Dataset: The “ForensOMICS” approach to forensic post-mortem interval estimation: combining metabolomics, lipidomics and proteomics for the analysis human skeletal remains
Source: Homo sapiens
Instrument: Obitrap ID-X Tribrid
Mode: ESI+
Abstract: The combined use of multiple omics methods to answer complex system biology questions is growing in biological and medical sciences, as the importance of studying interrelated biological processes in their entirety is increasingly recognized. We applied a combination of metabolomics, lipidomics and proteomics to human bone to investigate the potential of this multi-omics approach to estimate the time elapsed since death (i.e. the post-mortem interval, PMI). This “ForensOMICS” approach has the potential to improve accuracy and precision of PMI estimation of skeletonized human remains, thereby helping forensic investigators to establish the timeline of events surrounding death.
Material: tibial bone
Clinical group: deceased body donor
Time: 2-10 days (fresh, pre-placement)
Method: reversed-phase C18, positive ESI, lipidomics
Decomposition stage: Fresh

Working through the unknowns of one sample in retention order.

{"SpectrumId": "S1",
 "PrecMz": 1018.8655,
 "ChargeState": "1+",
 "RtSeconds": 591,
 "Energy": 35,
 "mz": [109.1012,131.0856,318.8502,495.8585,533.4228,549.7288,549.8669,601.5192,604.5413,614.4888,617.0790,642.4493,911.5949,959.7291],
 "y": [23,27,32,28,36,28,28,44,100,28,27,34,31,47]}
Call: By mass alone: 131.0856 C10H11+, 109.1012 C8H13+.

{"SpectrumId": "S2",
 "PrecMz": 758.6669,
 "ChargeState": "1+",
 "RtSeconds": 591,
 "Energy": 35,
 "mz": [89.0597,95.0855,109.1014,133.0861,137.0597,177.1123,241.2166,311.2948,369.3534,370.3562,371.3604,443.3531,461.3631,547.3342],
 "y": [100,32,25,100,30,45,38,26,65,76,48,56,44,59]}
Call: By mass alone: 109.1014 C8H13+, 95.0855 C7H11+, 89.0597 C4H9O2+. Often a marker: 89.0597 (polyethylene glycol unit); isomers are possible.

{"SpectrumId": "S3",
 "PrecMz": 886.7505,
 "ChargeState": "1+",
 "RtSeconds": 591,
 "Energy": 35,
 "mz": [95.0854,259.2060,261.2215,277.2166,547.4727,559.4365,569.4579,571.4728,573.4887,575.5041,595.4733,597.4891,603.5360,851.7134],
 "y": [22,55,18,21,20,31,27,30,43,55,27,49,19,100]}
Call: Best ion formula, uncertain: C55H100NO7+.
Fragment ions: 851.7134: C55H95O6+ (H2O + NH3 lost) | 603.5360: C39H71O4+ | 597.4891: C39H65O4+ | 575.5041: C37H67O4+ | 573.4887: C37H65O4+ | 571.4728: C37H63O4+ | 569.4579: C37H61O4+ | 559.4365: C35H59O5+ | 547.4727: C35H63O4+ | 277.2166: C18H29O2+ | 261.2215: C18H29O+ | 259.2060: C18H27O+ | 95.0854: C7H11+

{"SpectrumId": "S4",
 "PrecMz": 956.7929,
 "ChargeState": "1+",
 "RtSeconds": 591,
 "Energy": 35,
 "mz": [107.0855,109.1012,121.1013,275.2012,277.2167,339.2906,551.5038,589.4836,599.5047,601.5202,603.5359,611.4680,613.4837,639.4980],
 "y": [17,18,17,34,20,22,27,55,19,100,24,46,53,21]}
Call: Likely formula C59H102O8 ([M+NH4]+, ion C59H106NO8+). Likely class: Glycerolipids.
Fragment ions: 639.4980: C41H67O5+ | 613.4837: C39H65O5+ | 611.4680: C39H63O5+ | 603.5359: C39H71O4+ | 601.5202: C39H69O4+ | 599.5047: C39H67O4+ | 589.4836: C37H65O5+ | 551.5038: C35H67O4+ | 339.2906: C21H39O3+ | 277.2167: C18H29O2+ | 275.2012: C18H27O2+ | 121.1013: C9H13+ | 109.1012: C8H13+ | 107.0855: C8H11+

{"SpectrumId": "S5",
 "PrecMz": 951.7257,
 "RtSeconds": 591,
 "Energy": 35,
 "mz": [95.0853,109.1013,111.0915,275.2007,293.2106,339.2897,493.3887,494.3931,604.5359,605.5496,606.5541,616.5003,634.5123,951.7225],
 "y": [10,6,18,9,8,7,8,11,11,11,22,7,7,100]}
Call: By mass alone: 111.0915 C6H11N2+, 109.1013 C8H13+, 95.0853 C7H11+. The spectrum may be mixed.

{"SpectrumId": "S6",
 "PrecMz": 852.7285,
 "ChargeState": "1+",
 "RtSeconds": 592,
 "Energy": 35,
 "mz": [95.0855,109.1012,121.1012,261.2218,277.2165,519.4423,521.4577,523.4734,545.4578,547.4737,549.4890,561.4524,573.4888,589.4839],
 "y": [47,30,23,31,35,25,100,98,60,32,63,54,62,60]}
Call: Likely formula C51H94O8 ([M+NH4]+, ion C51H98NO8+).
Fragment ions: 549.4890: C35H65O4+ | 547.4737: C35H63O4+ | 523.4734: C33H63O4+ | 521.4577: C33H61O4+ | 519.4423: C33H59O4+ | 277.2165: C18H29O2+ | 261.2218: C18H29O+ | 121.1012: C9H13+ | 109.1012: C8H13+ | 95.0855: C7H11+

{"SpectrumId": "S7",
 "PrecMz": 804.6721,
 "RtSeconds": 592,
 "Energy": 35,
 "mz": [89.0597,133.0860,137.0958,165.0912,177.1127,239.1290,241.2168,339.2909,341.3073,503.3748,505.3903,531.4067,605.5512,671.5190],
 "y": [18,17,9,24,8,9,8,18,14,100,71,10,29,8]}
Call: Best ion formula, uncertain: C49H90NO7+.
Fragment ions: 605.5512: C39H73O4+ (C10H17NO3 lost) | 531.4067: C33H55O5+ | 505.3903: C31H53O5+ | 503.3748: C31H51O5+ | 341.3073: C24H39N+• | 339.2909: C21H39O3+ | 241.2168: C15H29O2+ | 165.0912: C10H13O2+ | 137.0958: C9H13O+

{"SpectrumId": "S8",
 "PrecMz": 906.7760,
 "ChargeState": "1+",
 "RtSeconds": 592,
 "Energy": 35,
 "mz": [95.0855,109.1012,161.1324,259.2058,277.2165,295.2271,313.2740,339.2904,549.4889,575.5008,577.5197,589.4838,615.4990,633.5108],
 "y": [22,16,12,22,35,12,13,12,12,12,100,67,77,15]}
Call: Best ion formula, uncertain: C55H104NO8+.
Fragment ions: 633.5108: C39H69O6+ | 589.4838: C37H65O5+ | 577.5197: C37H69O4+ | 549.4889: C35H65O4+ | 339.2904: C21H39O3+ | 313.2740: C19H37O3+ | 295.2271: C18H31O3+ | 277.2165: C18H29O2+ | 259.2058: C18H27O+ | 161.1324: C12H17+ | 109.1012: C8H13+ | 95.0855: C7H11+

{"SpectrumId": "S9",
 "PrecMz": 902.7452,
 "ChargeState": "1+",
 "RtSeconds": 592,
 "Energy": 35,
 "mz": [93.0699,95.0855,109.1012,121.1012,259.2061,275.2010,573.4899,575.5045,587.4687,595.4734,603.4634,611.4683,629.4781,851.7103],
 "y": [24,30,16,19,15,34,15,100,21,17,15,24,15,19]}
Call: Best ion formula, uncertain: C55H100NO8+.
Fragment ions: 629.4781: C39H65O6+ | 603.4634: C37H63O6+ | 587.4687: C37H63O5+ | 575.5045: C37H67O4+ | 573.4899: C37H65O4+ | 275.2010: C18H27O2+ | 259.2061: C18H27O+ | 121.1012: C9H13+ | 109.1012: C8H13+ | 95.0855: C7H11+ | 93.0699: C7H9+

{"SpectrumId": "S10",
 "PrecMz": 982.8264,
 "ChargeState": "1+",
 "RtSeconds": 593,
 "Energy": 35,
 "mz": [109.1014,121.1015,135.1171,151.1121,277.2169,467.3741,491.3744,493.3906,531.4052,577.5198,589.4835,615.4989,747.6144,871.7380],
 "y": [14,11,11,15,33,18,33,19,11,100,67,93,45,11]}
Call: By mass alone: 151.1121 C10H15O+, 135.1171 C10H15+, 121.1015 C9H13+, 109.1014 C8H13+.

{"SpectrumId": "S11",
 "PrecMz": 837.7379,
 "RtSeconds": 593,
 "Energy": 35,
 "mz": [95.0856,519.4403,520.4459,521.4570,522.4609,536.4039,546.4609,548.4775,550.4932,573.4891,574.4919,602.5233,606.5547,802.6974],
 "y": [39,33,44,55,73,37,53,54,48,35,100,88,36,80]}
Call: Best ion formula, uncertain: C51H98NO7+. The selected precursor is its M+1 isotope peak. The spectrum may be mixed.

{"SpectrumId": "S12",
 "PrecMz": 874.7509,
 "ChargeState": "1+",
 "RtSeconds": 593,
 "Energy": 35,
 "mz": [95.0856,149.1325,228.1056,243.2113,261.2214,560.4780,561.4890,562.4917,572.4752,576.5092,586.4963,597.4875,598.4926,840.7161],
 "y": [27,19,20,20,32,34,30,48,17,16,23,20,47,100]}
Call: By mass alone: 149.1325 C11H17+, 95.0856 C7H11+.

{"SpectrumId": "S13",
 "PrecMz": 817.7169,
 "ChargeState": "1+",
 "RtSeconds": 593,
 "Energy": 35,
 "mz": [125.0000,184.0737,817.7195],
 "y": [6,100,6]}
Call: Likely formula C47H97N2O6P ([M+H]+, ion C47H98N2O6P+). Likely class: Sphingolipids.
Fragment ions: 817.7195: C47H98N2O6P+ (precursor) | 184.0737: C5H15NO4P+ | 125.0000: C2H6O4P+

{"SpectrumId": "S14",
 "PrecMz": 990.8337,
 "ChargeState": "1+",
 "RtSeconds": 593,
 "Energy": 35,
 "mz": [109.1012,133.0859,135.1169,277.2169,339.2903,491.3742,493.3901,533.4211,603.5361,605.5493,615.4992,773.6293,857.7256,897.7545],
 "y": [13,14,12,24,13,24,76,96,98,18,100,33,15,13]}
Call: Best ion formula, uncertain: C60H112NO9+. This scan alone may not settle the call.
Fragment ions: 897.7545: C57H101O7+ (C3H11NO2 lost) | 857.7256: C54H97O7+ (C6H15NO2 lost) | 773.6293: C48H85O7+ | 615.4992: C39H67O5+ | 605.5493: C39H73O4+ | 603.5361: C39H71O4+ | 493.3901: C30H53O5+ | 491.3742: C30H51O5+ | 339.2903: C21H39O3+ | 277.2169: C18H29O2+ | 135.1169: C10H15+ | 109.1012: C8H13+

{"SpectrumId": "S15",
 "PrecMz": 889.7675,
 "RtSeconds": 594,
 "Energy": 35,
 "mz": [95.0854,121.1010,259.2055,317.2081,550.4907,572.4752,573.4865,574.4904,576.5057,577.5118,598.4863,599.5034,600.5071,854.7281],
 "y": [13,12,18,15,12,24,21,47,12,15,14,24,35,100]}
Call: Ion formula C55H102NO7+; adduct and structure open. The selected precursor is its M+1 isotope peak.

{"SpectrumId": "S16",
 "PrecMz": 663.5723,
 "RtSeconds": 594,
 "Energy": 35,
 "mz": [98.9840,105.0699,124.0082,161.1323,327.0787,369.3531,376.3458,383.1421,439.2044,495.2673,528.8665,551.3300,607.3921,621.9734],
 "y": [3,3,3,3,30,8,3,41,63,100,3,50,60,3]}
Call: Ion formula C45H75O3+; adduct and structure open. This scan alone may not settle the call. Much of the strong signal is not assigned to this ion. The spectrum may be mixed.

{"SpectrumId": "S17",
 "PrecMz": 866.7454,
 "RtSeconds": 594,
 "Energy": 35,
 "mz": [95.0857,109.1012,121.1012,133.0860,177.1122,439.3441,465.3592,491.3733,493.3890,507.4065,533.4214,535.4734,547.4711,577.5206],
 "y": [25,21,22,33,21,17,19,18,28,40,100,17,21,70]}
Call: Best ion formula, uncertain: C52H100NO8+. This scan alone may not settle the call. The spectrum may be mixed.
Fragment ions: 577.5206: C37H69O4+ | 547.4711: C35H63O4+ | 535.4734: C34H63O4+ | 507.4065: C31H55O5+ | 493.3890: C30H53O5+ | 465.3592: C28H49O5+ | 439.3441: C29H45NO2+• | 121.1012: C9H13+ | 109.1012: C8H13+ | 95.0857: C7H11+

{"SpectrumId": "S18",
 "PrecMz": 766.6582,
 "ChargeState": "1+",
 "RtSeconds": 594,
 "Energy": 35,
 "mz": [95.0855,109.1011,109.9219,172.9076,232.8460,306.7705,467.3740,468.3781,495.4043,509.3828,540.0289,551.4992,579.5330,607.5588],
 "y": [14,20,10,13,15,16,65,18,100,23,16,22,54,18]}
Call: Best ion formula, uncertain: C46H88NO7+.
Fragment ions: 579.5330: C37H71O4+ (C9H17NO3 lost) | 509.3828: C30H53O6+ | 495.4043: C30H55O5+ | 467.3740: C28H51O5+ | 109.1011: C8H13+ | 95.0855: C7H11+

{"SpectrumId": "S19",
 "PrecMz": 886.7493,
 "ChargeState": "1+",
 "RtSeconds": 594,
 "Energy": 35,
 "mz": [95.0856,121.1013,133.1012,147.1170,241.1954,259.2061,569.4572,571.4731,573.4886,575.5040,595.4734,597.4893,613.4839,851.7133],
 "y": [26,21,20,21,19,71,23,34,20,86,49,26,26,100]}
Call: Best ion formula, uncertain: C55H100NO7+.
Fragment ions: 851.7133: C55H95O6+ (H2O + NH3 lost) | 613.4839: C39H65O5+ | 597.4893: C39H65O4+ | 575.5040: C37H67O4+ | 573.4886: C37H65O4+ | 571.4731: C37H63O4+ | 569.4572: C37H61O4+ | 259.2061: C18H27O+ | 241.1954: C18H25+ | 147.1170: C11H15+ | 121.1013: C9H13+ | 95.0856: C7H11+

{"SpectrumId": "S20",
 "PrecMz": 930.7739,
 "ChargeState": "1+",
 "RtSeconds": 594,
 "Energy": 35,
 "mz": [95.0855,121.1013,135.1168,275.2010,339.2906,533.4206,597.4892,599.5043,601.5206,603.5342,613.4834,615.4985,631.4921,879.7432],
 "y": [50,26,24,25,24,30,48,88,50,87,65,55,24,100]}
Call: Ion formula C57H104NO8+; adduct and structure open. Likely class: Glycerolipids.
Fragment ions: 631.4921: C39H67O6+ | 615.4985: C39H67O5+ | 613.4834: C39H65O5+ | 603.5342: C39H71O4+ | 601.5206: C39H69O4+ | 599.5043: C39H67O4+ | 597.4892: C39H65O4+ | 533.4206: C33H57O5+ | 339.2906: C21H39O3+ | 275.2010: C18H27O2+ | 135.1168: C10H15+ | 121.1013: C9H13+ | 95.0855: C7H11+

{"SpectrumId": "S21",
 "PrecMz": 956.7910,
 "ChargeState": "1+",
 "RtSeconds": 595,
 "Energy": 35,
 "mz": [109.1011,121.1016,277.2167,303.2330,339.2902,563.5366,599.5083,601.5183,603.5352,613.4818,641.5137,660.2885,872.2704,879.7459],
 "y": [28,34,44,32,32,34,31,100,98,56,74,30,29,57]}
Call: Best ion formula, uncertain: C57H107NNaO8+. This ion alone may not settle the call.
Fragment ions: 879.7459: C57H99O6+ (H8NNaO2 lost) | 641.5137: C39H70NaO5+ | 613.4818: C37H66NaO5+ | 603.5352: C39H71O4+ | 563.5366: C35H72NaO3+ | 339.2902: C21H39O3+ | 303.2330: C20H31O2+ | 277.2167: C18H29O2+ | 121.1016: C9H13+ | 109.1011: C8H13+

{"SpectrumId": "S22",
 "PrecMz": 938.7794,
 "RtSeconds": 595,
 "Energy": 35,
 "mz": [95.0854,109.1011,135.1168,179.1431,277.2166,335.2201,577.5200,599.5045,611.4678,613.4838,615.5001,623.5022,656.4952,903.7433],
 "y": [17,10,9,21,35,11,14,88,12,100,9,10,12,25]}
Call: Mass differences fit H2O + NH3 to 903.7433. By mass alone: 135.1168 C10H15+, 109.1011 C8H13+, 95.0854 C7H11+.

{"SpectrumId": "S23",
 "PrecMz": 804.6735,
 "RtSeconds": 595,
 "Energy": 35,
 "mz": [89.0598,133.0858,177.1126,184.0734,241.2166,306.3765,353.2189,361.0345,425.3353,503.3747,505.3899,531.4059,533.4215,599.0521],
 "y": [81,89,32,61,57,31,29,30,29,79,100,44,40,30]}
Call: By mass alone: 89.0598 C4H9O2+. Often a marker: 89.0598 (polyethylene glycol unit); isomers are possible.

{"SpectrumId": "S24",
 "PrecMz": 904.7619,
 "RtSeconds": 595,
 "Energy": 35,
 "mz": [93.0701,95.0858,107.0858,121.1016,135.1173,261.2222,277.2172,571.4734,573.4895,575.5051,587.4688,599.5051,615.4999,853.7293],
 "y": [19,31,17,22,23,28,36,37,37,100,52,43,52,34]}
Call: Best ion formula, uncertain: C55H102NO8+.
Fragment ions: 615.4999: C39H67O5+ | 599.5051: C39H67O4+ | 587.4688: C37H63O5+ | 575.5051: C37H67O4+ | 573.4895: C37H65O4+ | 571.4734: C37H63O4+ | 277.2172: C18H29O2+ | 261.2222: C18H29O+ | 135.1173: C10H15+ | 121.1016: C9H13+ | 107.0858: C8H11+ | 95.0858: C7H11+ | 93.0701: C7H9+

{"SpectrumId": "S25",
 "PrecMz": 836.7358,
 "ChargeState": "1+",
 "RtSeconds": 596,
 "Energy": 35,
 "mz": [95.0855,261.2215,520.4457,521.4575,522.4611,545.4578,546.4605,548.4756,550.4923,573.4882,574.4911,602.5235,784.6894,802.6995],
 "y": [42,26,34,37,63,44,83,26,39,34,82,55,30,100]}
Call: Ion formula C51H98NO7+; adduct and structure open. The spectrum may be mixed.

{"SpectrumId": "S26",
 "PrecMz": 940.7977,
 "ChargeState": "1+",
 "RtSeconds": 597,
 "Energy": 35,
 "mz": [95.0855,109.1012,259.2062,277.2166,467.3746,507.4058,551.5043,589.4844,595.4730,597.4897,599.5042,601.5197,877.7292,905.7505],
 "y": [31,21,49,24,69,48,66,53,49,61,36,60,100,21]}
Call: Best ion formula, uncertain: C59H106NO7+. This ion alone may not settle the call.
Fragment ions: 877.7292: C57H97O6+ (C2H9NO lost) | 601.5197: C39H69O4+ | 599.5042: C39H67O4+ | 597.4897: C39H65O4+ | 595.4730: C39H63O4+ | 589.4844: C37H65O5+ | 551.5043: C35H67O4+ | 507.4058: C31H55O5+ | 467.3746: C28H51O5+ | 277.2166: C18H29O2+ | 259.2062: C18H27O+ | 109.1012: C8H13+ | 95.0855: C7H11+

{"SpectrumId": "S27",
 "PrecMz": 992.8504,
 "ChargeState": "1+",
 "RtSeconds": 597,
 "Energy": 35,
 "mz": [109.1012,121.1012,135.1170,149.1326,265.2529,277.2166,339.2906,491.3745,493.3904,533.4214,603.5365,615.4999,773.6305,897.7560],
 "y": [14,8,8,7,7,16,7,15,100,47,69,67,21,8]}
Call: By mass alone: 149.1326 C11H17+, 135.1170 C10H15+, 121.1012 C9H13+, 109.1012 C8H13+.

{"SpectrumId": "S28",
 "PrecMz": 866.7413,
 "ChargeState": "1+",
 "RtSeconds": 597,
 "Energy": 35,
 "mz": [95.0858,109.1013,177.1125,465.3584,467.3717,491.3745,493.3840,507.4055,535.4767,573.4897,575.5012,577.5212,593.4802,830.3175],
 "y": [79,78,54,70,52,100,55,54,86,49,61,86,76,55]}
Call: By mass alone: 109.1013 C8H13+, 95.0858 C7H11+.

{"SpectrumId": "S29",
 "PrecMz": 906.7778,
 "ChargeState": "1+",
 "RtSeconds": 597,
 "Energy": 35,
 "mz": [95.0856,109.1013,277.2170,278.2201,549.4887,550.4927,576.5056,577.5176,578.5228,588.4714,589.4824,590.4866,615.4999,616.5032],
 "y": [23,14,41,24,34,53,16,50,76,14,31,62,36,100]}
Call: Ion formula C55H104NO8+; adduct and structure open.
